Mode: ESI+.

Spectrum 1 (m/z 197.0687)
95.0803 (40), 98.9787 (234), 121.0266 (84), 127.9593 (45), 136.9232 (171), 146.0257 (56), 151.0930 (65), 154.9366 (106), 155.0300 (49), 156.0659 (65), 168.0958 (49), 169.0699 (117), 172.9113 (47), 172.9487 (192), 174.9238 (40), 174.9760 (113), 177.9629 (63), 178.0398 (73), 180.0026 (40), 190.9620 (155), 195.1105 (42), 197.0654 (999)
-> Best ion formula, uncertain: C7H9N4O3+. This scan alone may not settle the call. RT = 57 s

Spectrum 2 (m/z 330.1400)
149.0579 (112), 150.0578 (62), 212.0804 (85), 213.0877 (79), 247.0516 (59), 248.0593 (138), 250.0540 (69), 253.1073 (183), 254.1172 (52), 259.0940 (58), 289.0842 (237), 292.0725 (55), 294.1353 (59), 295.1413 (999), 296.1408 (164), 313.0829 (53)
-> Reads as metal adduct ion. Confidence 0.51. RT = 185 s

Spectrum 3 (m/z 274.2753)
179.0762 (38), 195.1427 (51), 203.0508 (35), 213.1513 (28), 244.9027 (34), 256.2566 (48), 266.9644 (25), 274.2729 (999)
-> Best ion formula, uncertain: C16H36NO2+. This scan alone may not settle the call. RT = 224 s

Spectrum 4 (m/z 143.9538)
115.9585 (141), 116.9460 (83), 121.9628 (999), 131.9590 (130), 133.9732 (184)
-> Reads as inorganic or metal-containing ion. Confidence 0.80. RT = 397 s

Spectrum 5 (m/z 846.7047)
264.2646 (90, C18H34N+), 283.2811 (120), 300.1986 (100), 301.2920 (77), 319.3072 (74), 360.1761 (104), 426.4002 (77), 461.1229 (110), 569.3915 (217), 648.6202 (100, C42H82NO3+), 666.6503 (555, C46H84NO+), 666.9316 (84), 667.6138 (160, C42H83O5+), 667.6580 (77, C43H87O4+), 684.6451 (999, C42H86NO5+), 685.5912 (97, C41H81O7+), 685.6487 (391), 686.6477 (97), 686.6790 (100, C46H88NO2+), 732.5068 (90), 748.2429 (107), 779.9422 (80)
-> Best ion formula, uncertain: C48H96NO10+. Confidence 0.74. RT = 430 s

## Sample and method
Sample origin: Homo sapiens
MS platform: maXis
Clinical group: healthy
Material: urine
Study: DrugMetabolism
Tags: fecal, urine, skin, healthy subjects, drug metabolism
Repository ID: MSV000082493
